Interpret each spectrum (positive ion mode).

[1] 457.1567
457.158	100	C21H26N2NaO8+ (precursor)
133.101	33	C10H13+
191.143	20	C13H19O+
137.098	13
202.110	4	C12H14N2O+•
107.086	3	C8H11+
447.362	3
120.081	2	C8H10N+
127.040	2	C6H7O3+
Call: Ion C21H26N2NaO8+, likely [M+Na]+ of C21H26N2O8; structure open. This ion alone may not settle the call. Estimated probability 0.80. Retention time: 177 s.

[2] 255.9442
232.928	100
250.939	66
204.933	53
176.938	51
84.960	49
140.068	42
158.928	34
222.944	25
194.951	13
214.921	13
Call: Reads as inorganic or metal-containing ion. Estimated probability 0.80. Retention time: 178 s.

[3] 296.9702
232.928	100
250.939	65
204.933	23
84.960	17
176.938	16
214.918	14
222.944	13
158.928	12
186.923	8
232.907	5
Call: Reads as inorganic or metal-containing ion. Estimated probability 0.80. Retention time: 179 s.

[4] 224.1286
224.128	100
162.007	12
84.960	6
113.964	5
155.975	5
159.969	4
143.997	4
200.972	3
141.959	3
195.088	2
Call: Best ion formula, uncertain: C12H18NO3+. The call may need more than this one scan. Retention time: 180 s.

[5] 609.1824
395.076	100
315.049	67	C16H11O7+
299.054	64	C16H11O6+
413.087	56	C21H17O9+ (C7H16O6 lost)
367.082	47	C20H15O7+
339.092	36	C12H19O11+
427.102	32	C22H19O9+ (C6H14O6 lost)
431.098	28	C21H19O10+ (C7H14O5 lost)
396.080	24
409.092	21
Call: The ion is C28H33O15+. Estimated probability 0.99. Retention time: 180 s.

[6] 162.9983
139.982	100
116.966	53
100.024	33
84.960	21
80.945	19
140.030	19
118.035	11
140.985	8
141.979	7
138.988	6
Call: Reads as inorganic or metal-containing ion. Estimated probability 0.80. Retention time: 180 s.

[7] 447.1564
447.156	100	C20H28N2NaO6S+ (precursor)
301.157	47
162.024	12
317.097	11
198.152	10
301.124	7
198.134	7
429.150	6
179.050	3	C8H12NaOS+
140.145	3
Call: Ion C20H28N2NaO6S+, likely [M+Na]+ of C20H28N2O6S; structure open. A better scan would help confirm this. Estimated probability 0.70. Retention time: 181 s.

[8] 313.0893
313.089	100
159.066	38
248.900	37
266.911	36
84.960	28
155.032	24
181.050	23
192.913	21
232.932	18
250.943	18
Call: Best ion formula, uncertain: C12H18NaO8+. Retention time: 182 s.

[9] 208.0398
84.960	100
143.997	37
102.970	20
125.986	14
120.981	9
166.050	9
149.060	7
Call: Reads as calcium adduct ion (CaC7H10N3O2+). Estimated probability 0.80. Retention time: 183 s.

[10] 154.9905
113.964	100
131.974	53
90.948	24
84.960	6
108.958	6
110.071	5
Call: Reads as inorganic or metal-containing ion. Estimated probability 0.80. Retention time: 184 s.

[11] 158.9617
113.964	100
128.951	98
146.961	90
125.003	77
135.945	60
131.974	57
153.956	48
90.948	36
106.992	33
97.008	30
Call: Reads as inorganic or metal-containing ion. Estimated probability 0.80. Retention time: 186 s.

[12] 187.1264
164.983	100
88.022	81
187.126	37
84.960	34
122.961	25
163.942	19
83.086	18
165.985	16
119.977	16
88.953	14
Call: Best ion formula, uncertain: C9H19N2S+. Some main peaks are unassigned, so the spectrum may be mixed. Retention time: 187 s.

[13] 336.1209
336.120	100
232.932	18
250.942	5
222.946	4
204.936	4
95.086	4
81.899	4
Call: The ion is C18H19NNaO4+. This ion alone may not settle the call. Retention time: 188 s.

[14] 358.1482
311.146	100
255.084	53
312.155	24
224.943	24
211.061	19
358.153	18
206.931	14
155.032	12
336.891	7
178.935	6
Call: Ranked ion formulas (unconfirmed): C14H25NNaO8+, score 0.12. Retention time: 192 s.

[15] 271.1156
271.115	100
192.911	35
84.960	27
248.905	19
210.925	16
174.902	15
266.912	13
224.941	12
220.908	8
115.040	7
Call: Reads as inorganic or metal-containing ion. Estimated probability 0.80. Retention time: 194 s.

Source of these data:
Species: Zea mays with Bacillus subtilis
MS platform: Q-Exactive
Preparation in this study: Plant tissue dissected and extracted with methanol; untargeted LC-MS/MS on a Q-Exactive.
Treatment: Bacillus subtilis inoculation
Extract: methanol
Material: corn plant tissue
Data set: Corn-Bacillus Interaction V
